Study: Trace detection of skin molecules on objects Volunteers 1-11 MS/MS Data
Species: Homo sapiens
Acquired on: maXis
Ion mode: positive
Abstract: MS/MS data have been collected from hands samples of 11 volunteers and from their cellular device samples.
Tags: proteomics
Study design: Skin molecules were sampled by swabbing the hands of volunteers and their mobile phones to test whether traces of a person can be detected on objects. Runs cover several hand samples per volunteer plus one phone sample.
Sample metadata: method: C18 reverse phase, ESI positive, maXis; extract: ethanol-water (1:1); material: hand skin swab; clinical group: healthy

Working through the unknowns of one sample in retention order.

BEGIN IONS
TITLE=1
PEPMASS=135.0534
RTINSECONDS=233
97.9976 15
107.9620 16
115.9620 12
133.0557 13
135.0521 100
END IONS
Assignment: Best ion formula, uncertain: C5H8N2NaO+. This ion alone may not settle the call.

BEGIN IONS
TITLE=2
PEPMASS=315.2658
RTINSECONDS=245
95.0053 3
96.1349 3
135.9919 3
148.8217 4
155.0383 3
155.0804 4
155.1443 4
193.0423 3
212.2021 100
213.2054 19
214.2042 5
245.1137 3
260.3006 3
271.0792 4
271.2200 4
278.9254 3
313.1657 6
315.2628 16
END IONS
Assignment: Ion formula C17H35N2O3+; adduct and structure open. A better scan would help confirm this. Estimated probability 0.94.
Structure candidates for C17H34N2O3 [M+H]+, most likely first: 2-[3-(decanoylamino)propyl-dimethylazaniumyl]acetate, CCCCCCCCCC(=O)NCCC[N+](C)(C)CC(=O)[O-] 42%; not listed 58%
Assigned peaks: 315.2628 C17H35N2O3+ (precursor); 212.2021 C13H26NO+ (C4H9NO2 lost)

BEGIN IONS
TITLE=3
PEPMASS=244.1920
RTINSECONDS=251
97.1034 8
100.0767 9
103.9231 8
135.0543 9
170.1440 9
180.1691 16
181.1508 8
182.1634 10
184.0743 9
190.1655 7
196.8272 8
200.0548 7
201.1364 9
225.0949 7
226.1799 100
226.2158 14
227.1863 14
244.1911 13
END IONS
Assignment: C13H26NO3+; most likely C13H25NO3 as [M+H]+. No structure assigned. Estimated probability 0.81.
Assigned peaks: 244.1911 C13H26NO3+ (precursor); 226.1799 C13H24NO2+ (H2O lost); 100.0767 C5H10NO+ (C8H16O2 lost)

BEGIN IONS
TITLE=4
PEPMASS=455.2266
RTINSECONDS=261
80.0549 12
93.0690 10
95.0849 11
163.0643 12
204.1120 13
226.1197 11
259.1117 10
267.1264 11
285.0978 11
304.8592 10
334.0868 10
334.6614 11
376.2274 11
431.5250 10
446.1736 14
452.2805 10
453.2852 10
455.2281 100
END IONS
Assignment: Best ion formula, uncertain: C21H36NaO9+. This ion alone may not settle the call.

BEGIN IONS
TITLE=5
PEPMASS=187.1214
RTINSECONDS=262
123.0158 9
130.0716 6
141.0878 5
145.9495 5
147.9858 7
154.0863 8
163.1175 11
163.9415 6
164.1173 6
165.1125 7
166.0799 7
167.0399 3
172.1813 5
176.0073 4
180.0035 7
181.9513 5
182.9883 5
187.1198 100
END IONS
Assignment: Best ion formula, uncertain: C10H16N2Na+. This ion alone may not settle the call.

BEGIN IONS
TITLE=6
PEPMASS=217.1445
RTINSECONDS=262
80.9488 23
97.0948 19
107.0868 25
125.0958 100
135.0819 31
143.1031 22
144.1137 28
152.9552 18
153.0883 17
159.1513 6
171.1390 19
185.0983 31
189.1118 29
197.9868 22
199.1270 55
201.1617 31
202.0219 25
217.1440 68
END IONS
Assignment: C11H21O4+; most likely C11H20O4 as [M+H]+. No structure assigned.

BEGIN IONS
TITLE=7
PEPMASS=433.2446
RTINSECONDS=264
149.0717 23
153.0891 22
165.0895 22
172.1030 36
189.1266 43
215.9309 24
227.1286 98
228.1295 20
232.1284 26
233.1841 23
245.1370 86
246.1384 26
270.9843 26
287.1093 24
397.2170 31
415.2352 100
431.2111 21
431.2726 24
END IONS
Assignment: Best ion formula, uncertain: C21H37O9+. A better scan would help confirm this.

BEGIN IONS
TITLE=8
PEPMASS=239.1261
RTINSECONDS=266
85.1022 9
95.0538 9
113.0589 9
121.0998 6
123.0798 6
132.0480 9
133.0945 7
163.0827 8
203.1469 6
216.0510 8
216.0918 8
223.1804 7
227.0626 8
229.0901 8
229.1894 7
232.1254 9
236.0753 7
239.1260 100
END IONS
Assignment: Best ion formula, uncertain: C11H20NaO4+. This ion alone may not settle the call.

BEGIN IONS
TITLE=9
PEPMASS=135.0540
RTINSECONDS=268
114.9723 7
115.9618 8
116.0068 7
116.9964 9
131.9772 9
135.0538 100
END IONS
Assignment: Best ion formula, uncertain: C5H8N2NaO+. This ion alone may not settle the call.

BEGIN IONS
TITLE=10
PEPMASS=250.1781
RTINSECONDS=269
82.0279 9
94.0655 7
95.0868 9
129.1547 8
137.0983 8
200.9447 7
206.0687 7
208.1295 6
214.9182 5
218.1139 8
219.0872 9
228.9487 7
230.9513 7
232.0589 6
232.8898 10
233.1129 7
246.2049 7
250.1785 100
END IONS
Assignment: Ion formula C13H25NNaO2+; adduct and structure open. This ion alone may not settle the call.

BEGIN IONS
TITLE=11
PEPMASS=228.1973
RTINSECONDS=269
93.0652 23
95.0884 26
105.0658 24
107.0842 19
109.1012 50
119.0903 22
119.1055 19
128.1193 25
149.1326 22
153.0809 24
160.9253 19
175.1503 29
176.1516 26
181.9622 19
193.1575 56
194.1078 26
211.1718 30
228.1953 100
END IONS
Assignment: Ion formula C13H26NO2+; adduct and structure open.

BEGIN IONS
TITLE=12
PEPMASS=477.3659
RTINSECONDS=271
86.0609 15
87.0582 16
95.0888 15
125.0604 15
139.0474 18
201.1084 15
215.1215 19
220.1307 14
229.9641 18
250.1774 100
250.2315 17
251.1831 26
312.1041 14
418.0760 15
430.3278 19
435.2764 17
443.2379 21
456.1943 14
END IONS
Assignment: Low-mass fragments fit 125.0604 C7H9O2+, 86.0609 C4H8NO+.

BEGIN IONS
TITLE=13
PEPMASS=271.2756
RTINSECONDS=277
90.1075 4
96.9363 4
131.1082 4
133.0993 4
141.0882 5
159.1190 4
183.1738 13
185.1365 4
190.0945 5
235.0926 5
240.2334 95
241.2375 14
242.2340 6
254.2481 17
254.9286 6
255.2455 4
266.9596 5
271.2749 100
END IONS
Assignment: [M+H]+ of C16H34N2O; probably putrescine-C12:0, CCCCCCCCCCCC(=O)NCCCCN or a near isomer. Estimated probability 0.74.
Assigned peaks: 271.2749 C16H35N2O+ (precursor); 254.2481 C16H32NO+ (NH3 lost); 240.2334 C15H30NO+ (CH5N lost); 183.1738 C12H23O+ (C4H12N2 lost)

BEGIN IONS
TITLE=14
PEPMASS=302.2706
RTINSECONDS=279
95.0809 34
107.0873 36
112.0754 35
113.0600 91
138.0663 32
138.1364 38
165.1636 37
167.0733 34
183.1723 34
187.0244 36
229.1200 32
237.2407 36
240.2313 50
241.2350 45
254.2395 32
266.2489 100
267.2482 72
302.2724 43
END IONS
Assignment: Unassigned.

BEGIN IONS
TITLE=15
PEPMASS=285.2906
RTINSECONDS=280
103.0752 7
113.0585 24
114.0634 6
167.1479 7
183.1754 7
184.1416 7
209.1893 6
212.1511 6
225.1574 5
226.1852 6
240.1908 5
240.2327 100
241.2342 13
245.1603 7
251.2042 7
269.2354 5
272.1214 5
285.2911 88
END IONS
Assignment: C17H37N2O+; most likely C17H36N2O as [M+H]+. No structure assigned. A better scan would help confirm this. Estimated probability 0.76.
Structure candidates for C17H36N2O [M+H]+, most likely first: N-[3-(Dimethylamino)propyl]dodecanamide, CCCCCCCCCCCC(=O)NCCCN(C)C 9%; N-[2-(dimethylamino)ethyl]tridecanamide, CCCCCCCCCCCCC(=O)NCCN(C)C 7%; N-[3-(ethylamino)propyl]dodecanamide, CCCCCCCCCCCC(=O)NCCCNCC 4%; not listed 80%
Assigned peaks: 285.2911 C17H37N2O+ (precursor); 240.2327 C15H30NO+ (C2H7N lost); 183.1754 C12H23O+ (C5H14N2 lost)

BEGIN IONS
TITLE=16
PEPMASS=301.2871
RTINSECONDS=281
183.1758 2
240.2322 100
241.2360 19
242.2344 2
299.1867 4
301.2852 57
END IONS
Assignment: C17H37N2O2+; most likely C17H36N2O2 as [M+H]+. No structure assigned. A better scan would help confirm this. Estimated probability 0.82.
Structure candidates, most likely first: lauramidopropyl dimethylamine oxide, CCCCCCCCCCCC(=O)NCCC[N+](C)(C)[O-] as [M+H]+ 24%; N-[3-(2-hydroxyethylamino)propyl]dodecanamide, CCCCCCCCCCCC(=O)NCCCNCCO as [M+H]+ 5%; 3-(dodecanoylamino)propyl-hydroxy-dimethylazanium, CCCCCCCCCCCC(=O)NCCC[N+](C)(C)O as [M]+ 5%; N-[2-(2-hydroxyethylamino)ethyl]tridecanamide, CCCCCCCCCCCCC(=O)NCCNCCO as [M+H]+ 4%; N-[3-(2-aminoethoxy)propyl]dodecanamide, CCCCCCCCCCCC(=O)NCCCOCCN as [M+H]+ 4%; not listed 58%
Assigned peaks: 301.2852 C17H37N2O2+ (precursor); 240.2322 C15H30NO+ (C2H7NO lost)

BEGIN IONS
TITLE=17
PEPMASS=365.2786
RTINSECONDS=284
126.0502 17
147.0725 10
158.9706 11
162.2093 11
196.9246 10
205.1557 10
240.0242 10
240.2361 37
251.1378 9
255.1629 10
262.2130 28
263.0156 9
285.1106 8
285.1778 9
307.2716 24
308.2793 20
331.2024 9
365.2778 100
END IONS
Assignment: Best ion formula, uncertain: C19H38N2NaO3+. A better scan would help confirm this.

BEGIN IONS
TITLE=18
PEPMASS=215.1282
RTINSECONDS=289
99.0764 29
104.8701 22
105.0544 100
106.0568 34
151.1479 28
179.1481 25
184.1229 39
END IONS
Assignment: Low-mass fragments fit 105.0544 C4H9O3+.

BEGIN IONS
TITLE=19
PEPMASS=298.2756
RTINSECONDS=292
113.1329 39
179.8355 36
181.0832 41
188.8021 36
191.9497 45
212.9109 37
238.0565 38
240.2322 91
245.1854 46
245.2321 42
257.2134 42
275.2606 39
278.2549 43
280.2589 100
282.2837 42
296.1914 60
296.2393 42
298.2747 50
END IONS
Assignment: Best ion formula, uncertain: C18H36NO2+. Much of the strong signal is not assigned to this ion.

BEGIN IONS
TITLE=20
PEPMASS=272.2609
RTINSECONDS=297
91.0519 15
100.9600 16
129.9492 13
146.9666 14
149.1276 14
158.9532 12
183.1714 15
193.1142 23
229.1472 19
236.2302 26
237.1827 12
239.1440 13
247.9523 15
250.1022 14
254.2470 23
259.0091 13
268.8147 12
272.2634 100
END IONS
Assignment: Neutral losses: H2O to 254.2470.

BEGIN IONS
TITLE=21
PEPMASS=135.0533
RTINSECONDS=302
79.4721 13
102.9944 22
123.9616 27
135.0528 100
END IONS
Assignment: Best ion formula, uncertain: C5H8N2NaO+. This ion alone may not settle the call.

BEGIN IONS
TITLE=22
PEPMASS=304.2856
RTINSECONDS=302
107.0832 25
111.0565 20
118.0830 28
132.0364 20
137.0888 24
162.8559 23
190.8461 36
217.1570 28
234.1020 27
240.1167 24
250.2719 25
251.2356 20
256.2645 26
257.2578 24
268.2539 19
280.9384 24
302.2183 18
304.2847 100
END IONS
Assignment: Best ion formula, uncertain: C17H38NO3+. A better scan would help confirm this. Much of the strong signal is not assigned to this ion.

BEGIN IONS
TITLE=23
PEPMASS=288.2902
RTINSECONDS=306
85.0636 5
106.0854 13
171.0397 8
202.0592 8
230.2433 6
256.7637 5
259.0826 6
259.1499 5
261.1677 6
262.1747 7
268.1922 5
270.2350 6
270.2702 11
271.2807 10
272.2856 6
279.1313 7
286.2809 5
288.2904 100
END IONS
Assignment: Best ion formula, uncertain: C17H38NO2+. A better scan would help confirm this.

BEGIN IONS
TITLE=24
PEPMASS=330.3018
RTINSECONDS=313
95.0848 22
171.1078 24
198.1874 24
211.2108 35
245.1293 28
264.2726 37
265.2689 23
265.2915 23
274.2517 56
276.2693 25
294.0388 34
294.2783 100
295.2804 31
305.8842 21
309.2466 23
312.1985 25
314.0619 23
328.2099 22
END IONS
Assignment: Best ion formula, uncertain: C19H40NO3+. Much of the strong signal is not assigned to this ion.

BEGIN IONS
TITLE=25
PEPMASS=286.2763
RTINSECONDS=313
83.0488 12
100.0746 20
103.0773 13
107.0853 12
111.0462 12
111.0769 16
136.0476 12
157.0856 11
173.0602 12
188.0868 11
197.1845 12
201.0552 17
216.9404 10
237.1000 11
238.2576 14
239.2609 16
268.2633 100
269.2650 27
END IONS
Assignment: C17H36NO2+; most likely C17H35NO2 as [M+H]+. No structure assigned.
